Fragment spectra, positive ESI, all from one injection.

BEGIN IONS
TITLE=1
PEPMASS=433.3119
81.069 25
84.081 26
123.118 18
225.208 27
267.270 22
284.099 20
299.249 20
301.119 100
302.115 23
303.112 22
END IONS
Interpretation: Low-mass fragments fit 123.118 C9H15+, 84.081 C5H10N+. Commonly read as 84.081 (lysine or pipecolate immonium), though other structures fit. RT = 437 s

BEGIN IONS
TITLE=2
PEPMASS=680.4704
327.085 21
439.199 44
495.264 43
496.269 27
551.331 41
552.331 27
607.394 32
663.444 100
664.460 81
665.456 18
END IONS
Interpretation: Best ion formula, uncertain: C42H67NO4P+. Class: Organic phosphoric acids and derivatives. RT = 533 s.
Annotated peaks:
- 607.394 C38H56O4P+ (loss of C4H11N)
- 551.331 C34H48O4P+
- 495.264 C30H40O4P+
- 439.199 C26H32O4P+

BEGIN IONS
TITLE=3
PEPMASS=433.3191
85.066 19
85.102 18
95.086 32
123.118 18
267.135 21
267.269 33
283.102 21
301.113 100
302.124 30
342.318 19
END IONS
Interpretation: Low-mass fragments fit 123.118 C9H15+, 95.086 C7H11+, 85.102 C6H13+, 85.066 C5H9O+. RT = 438 s

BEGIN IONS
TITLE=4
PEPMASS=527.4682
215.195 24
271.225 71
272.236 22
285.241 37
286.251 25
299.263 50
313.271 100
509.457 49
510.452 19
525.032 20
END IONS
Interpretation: Best ion formula, uncertain: C32H63O5+. RT = 521 s.
Annotated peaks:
- 509.457 C32H61O4+ (loss of H2O)
- 313.271 C19H37O3+
- 285.241 C17H33O3+
- 271.225 C16H31O3+

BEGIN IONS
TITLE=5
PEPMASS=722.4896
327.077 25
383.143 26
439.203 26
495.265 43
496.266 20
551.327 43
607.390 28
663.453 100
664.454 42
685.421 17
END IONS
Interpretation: Best ion formula, uncertain: C44H69NO5P+. RT = 533 s.
Annotated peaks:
- 663.453 C42H64O4P+ (loss of C2H5NO)
- 607.390 C38H56O4P+
- 551.327 C34H48O4P+
- 495.265 C30H40O4P+
- 439.203 C26H32O4P+

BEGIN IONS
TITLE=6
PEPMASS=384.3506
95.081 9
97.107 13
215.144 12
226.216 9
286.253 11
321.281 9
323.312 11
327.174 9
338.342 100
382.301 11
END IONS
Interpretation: Best ion formula, uncertain: C23H46NO3+. This scan alone may not settle the call. RT = 466 s.
Annotated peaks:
- 338.342 C22H44NO+ (loss of CH2O2)
- 321.281 C21H37O2+ (loss of C2H9NO)
- 286.253 C20H32N+ (loss of C3H14O3)
- 226.216 C14H28NO+

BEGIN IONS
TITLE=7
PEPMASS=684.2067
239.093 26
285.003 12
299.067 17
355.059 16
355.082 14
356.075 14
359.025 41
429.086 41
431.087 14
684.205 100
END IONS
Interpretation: Formula candidates: C37H34NO12+ (96% of fragment height); C30H38NO17+ (100% of fragment height). RT = 589 s

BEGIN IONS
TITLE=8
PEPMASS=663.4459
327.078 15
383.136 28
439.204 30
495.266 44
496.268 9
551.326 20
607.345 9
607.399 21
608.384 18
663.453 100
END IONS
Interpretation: Tentatively Tris(2,4-di-tert-butylphenyl)phosphate, CC(C)(C)c1ccc(OP(=O)(Oc2ccc(C(C)(C)C)cc2C(C)(C)C)Oc2ccc(C(C)(C)C)cc2C(C)(C)C)c(C(C)(C)C)c1 or a related isomer (C42H63O4P, [M+H]+). This scan alone may not settle the call. RT = 531 s.
Ranked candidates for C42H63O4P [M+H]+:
- Tris(2,4-di-tert-butylphenyl)phosphate, CC(C)(C)c1ccc(OP(=O)(Oc2ccc(C(C)(C)C)cc2C(C)(C)C)Oc2ccc(C(C)(C)C)cc2C(C)(C)C)c(C(C)(C)C)c1, p=0.42
- tris(2,6-ditert-butylphenyl) phosphate, CC(C)(C)c1cccc(C(C)(C)C)c1OP(=O)(Oc1c(C(C)(C)C)cccc1C(C)(C)C)Oc1c(C(C)(C)C)cccc1C(C)(C)C, p=0.04
- tris[4-(2-methylheptan-2-yl)phenyl] phosphate, CCCCCC(C)(C)c1ccc(OP(=O)(Oc2ccc(C(C)(C)CCCCC)cc2)Oc2ccc(C(C)(C)CCCCC)cc2)cc1, p=0.03
- not listed, p=0.51
Annotated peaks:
- 663.453 precursor
- 551.326 C34H48O4P+
- 495.266 C30H40O4P+
- 439.204 C26H32O4P+
- 383.136 C22H24O4P+

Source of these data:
Sample origin: Staphylococcus epidermidis
Acquired on: maXis
Material: bacterial culture supernatant extract
Setting: healthy human skin isolate
Medium: Tryptic Soy Broth
Extract: methanol
Study: Staphylococcus healthy skin isolates
